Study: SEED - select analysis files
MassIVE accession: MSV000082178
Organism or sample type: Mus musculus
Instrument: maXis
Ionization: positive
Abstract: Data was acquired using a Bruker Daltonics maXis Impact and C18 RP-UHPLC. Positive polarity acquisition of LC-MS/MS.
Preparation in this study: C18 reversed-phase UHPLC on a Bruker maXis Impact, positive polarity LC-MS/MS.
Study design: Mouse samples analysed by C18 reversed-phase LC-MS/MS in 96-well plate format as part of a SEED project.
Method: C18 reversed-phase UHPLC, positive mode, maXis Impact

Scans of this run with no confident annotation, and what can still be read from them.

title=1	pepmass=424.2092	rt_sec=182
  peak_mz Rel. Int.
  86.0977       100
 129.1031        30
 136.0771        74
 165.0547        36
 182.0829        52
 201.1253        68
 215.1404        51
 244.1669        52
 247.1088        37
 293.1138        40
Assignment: Ion formula probably C20H30N3O7+.
Peak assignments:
293.1138 = C14H17N2O5+
247.1088 = C13H15N2O3+
244.1669 = C11H22N3O3+
215.1404 = C10H19N2O3+
201.1253 = C9H17N2O3+
182.0829 = C9H12NO3+
165.0547 = C9H9O3+
136.0771 = C8H10NO+
129.1031 = C6H13N2O+
86.0977 = C5H12N+
Ranked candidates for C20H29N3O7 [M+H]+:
Glu-Leu-Tyr, CC(C)CC(NC(=O)C(N)CCC(=O)O)C(=O)NC(Cc1ccc(O)cc1)C(=O)O (0.08)
Glu-Ile-Tyr, CCC(C)C(NC(=O)C(N)CCC(=O)O)C(=O)NC(Cc1ccc(O)cc1)C(=O)O (0.05)
Ile-Glu-Tyr, CCC(C)C(N)C(=O)NC(CCC(=O)O)C(=O)NC(Cc1ccc(O)cc1)C(=O)O (0.05)
something else (0.82)

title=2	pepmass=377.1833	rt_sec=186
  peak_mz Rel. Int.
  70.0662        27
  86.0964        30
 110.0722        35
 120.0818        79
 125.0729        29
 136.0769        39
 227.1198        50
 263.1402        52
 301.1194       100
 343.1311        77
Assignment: [M+H]+ of C18H24N4O5; a weak lead is Asn-Pro-Phe, NC(=O)CC(N)C(=O)N1CCCC1C(=O)NC(Cc1ccccc1)C(=O)O or something close to it.
Peak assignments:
301.1194 = C16H17N2O4+ loss of C2H8N2O
263.1402 = C14H19N2O3+
227.1198 = C14H15N2O+
136.0769 = C8H10NO+
125.0729 = C6H9N2O+
120.0818 = C8H10N+
110.0722 = C5H8N3+
86.0964 = C5H12N+
70.0662 = C4H8N+
Ranked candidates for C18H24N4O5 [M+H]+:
Asn-Pro-Phe, NC(=O)CC(N)C(=O)N1CCCC1C(=O)NC(Cc1ccccc1)C(=O)O (0.67)
something else (0.33)

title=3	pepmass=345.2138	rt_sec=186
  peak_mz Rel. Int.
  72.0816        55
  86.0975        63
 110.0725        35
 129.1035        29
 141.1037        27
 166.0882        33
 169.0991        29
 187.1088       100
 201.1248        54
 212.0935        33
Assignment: [M+H]+ of C15H28N4O5; a weak lead is Leu-Asn-Val, CC(C)CC(N)C(=O)NC(CC(N)=O)C(=O)NC(C(=O)O)C(C)C or something close to it.
Peak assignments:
212.0935 = C10H14NO4+
201.1248 = C9H17N2O3+
187.1088 = C8H15N2O3+
169.0991 = C8H13N2O2+
166.0882 = C9H12NO2+
141.1037 = C7H13N2O+
129.1035 = C6H13N2O+
110.0725 = C5H8N3+
86.0975 = C5H12N+
72.0816 = C4H10N+

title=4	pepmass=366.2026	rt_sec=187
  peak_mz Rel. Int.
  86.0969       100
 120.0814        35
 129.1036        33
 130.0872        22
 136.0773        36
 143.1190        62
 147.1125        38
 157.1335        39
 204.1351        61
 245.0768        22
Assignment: Likely formula C18H27N3O5 ([M+H]+, ion C18H28N3O5+).
Peak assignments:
204.1351 = C8H18N3O3+
157.1335 = C8H17N2O+
147.1125 = C6H15N2O2+
143.1190 = C7H15N2O+
136.0773 = C8H10NO+
130.0872 = C6H12NO2+
129.1036 = C6H13N2O+
120.0814 = C8H10N+
86.0969 = C5H12N+
Ranked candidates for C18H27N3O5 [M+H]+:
Leu-Ala-Tyr, CC(C)CC(N)C(=O)NC(C)C(=O)NC(Cc1ccc(O)cc1)C(=O)O (0.17)
Ile-Ala-Tyr, CCC(C)C(N)C(=O)NC(C)C(=O)NC(Cc1ccc(O)cc1)C(=O)O (0.07)
something else (0.76)

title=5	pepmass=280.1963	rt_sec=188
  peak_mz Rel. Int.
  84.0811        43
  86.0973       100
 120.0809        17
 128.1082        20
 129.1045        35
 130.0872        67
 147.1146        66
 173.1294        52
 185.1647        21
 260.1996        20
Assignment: Small ions: 86.0973 C5H12N+. Possible markers: 86.0973 (leucine or isoleucine immonium).

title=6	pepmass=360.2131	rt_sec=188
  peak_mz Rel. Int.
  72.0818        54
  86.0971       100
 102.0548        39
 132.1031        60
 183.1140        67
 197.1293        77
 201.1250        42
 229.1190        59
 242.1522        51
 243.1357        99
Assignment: [M+H]+ of C16H29N3O6; a weak lead is Glu-Leu-Val, CC(C)CC(NC(=O)C(N)CCC(=O)O)C(=O)NC(C(=O)O)C(C)C or something close to it.
Peak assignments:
243.1357 = C11H19N2O4+
242.1522 = C11H20N3O3+
229.1190 = C10H17N2O4+
201.1250 = C9H17N2O3+
197.1293 = C10H17N2O2+
183.1140 = C9H15N2O2+
132.1031 = C6H14NO2+
102.0548 = C4H8NO2+
86.0971 = C5H12N+
72.0818 = C4H10N+
Ranked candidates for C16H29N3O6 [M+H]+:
Val-Glu-Leu, CC(C)CC(NC(=O)C(CCC(=O)O)NC(=O)C(N)C(C)C)C(=O)O (0.11)
Glu-Leu-Val, CC(C)CC(NC(=O)C(N)CCC(=O)O)C(=O)NC(C(=O)O)C(C)C (0.06)
Val-Glu-Ile, CCC(C)C(NC(=O)C(CCC(=O)O)NC(=O)C(N)C(C)C)C(=O)O (0.06)
Glu-Val-Leu, CC(C)CC(NC(=O)C(NC(=O)C(N)CCC(=O)O)C(C)C)C(=O)O (0.04)
Glu-Ile-Val, CCC(C)C(NC(=O)C(N)CCC(=O)O)C(=O)NC(C(=O)O)C(C)C (0.03)
something else (0.70)

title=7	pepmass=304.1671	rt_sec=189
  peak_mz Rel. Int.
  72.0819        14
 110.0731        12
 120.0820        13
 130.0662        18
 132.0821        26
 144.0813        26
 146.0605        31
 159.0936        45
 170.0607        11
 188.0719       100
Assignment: [M+H]+ of C16H21N3O3; a weak lead is Val-trp, CC(C)C(N)C(=O)NC(Cc1c[nH]c2ccccc12)C(=O)O or something close to it. Likely class: Carboxylic acids and derivatives.
Peak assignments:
188.0719 = C11H10NO2+
170.0607 = C11H8NO+
159.0936 = C10H11N2+
146.0605 = C9H8NO+
144.0813 = C10H10N+
132.0821 = C9H10N+
130.0662 = C9H8N+
120.0820 = C8H10N+
72.0819 = C4H10N+
Ranked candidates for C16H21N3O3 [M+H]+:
Val-trp, CC(C)C(N)C(=O)NC(Cc1c[nH]c2ccccc12)C(=O)O (0.61)
2-(2-aminopentanoylamino)-3-(1H-indol-3-yl)propanoic acid, CCCC(N)C(=O)NC(Cc1c[nH]c2ccccc12)C(=O)O (0.07)
tryptophylvaline, CC(C)C(NC(=O)C(N)Cc1c[nH]c2ccccc12)C(=O)O (0.04)
something else (0.28)

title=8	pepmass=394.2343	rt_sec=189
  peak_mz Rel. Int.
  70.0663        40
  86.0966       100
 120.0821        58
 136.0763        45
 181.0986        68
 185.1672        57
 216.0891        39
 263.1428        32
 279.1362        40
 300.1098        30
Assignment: [M+H]+ of C20H31N3O5; a weak lead is Leu-Val-Tyr, CC(C)CC(N)C(=O)NC(C(=O)NC(Cc1ccc(O)cc1)C(=O)O)C(C)C or something close to it.
Peak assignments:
279.1362 = C14H19N2O4+
216.0891 = C9H14NO5+
185.1672 = C10H21N2O+
181.0986 = C9H13N2O2+
136.0763 = C8H10NO+
120.0821 = C8H10N+
86.0966 = C5H12N+
70.0663 = C4H8N+
